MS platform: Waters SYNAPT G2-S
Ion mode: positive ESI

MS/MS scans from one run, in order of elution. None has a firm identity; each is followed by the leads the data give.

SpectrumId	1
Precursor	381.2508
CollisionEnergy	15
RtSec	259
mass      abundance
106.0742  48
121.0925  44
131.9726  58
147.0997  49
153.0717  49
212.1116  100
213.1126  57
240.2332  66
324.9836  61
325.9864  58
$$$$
Neutral losses: C2H8NO4P to 240.2332.

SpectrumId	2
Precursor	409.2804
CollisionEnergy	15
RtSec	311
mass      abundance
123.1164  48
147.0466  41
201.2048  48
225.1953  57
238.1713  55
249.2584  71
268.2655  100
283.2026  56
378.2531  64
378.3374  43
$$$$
Small ions: 123.1164 C9H15+. The spectrum may be mixed.

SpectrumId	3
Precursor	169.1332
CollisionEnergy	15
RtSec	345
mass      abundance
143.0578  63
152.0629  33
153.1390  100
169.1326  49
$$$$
Ion formula probably C9H17N2O+.
